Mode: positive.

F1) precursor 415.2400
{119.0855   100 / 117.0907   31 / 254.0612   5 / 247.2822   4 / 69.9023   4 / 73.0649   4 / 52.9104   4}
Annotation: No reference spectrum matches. No formula scored well. Observed at 5.7 min.

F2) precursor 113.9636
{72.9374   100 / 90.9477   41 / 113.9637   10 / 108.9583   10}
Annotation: Likely iron adduct ion: FeC2H4NO+. Estimated probability 0.97. Observed at 2.9 min.

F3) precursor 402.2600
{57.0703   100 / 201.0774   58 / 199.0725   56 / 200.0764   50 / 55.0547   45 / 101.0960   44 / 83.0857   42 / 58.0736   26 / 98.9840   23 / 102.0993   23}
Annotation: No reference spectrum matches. No formula scored well. Observed at 6.6 min.

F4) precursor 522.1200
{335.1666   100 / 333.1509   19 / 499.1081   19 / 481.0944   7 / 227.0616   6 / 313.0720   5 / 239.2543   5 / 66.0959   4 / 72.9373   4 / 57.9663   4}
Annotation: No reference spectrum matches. Formula candidates: C27H24NO8S+ (score 0.08, explains 63%). Observed at 7.9 min.

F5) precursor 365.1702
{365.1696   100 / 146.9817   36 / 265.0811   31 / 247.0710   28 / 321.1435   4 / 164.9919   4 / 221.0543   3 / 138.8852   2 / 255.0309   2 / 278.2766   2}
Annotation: Likely bis(2-butoxyethyl) 2-hydroxyethyl phosphate, CCCCOCCOP(=O)(OCCO)OCCOCCCC (C14H31O7P, [M+Na]+). Class: Organic phosphoric acids and derivatives. Estimated probability 0.74. Observed at 4.7 min.
Fragment ions: 146.9817 = C2H5NaO4P+ | 164.9919 = C2H7NaO5P+ | 221.0543 = C6H15NaO5P+ | 247.0710 = C8H17NaO5P+ | 265.0811 = C8H19NaO6P+ | 321.1435 = C12H27NaO6P+ (C2H4O lost) | 365.1696 = C14H31NaO7P+ precursor
Possible structures for C14H31O7P [M+Na]+ (probability): bis(2-butoxyethyl) 2-hydroxyethyl phosphate, CCCCOCCOP(=O)(OCCO)OCCOCCCC: 74% | none of these: 26%

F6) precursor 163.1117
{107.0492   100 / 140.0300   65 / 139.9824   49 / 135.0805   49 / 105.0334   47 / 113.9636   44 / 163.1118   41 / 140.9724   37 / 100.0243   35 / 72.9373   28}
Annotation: Tentative composition C11H15O+. The call may need more than this one scan. Much of the strong signal is not assigned to this ion. Observed at 4.4 min.

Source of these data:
Organism: Rattus norvegicus
Mass spectrometer: Q Exactive
Preparation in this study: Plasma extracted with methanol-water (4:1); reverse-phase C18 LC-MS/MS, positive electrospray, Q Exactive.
Light cycle: circadian disruption
Latitude and longitude as deposited: 40.10 N, 102.50 W
Extract: methanol-water (4:1)
Material: blood plasma
Method: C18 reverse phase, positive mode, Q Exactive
Time: day 60
Treatment: control diet
Strain: Sprague-Dawley
Data set: ONR Primary - Rat - plasma
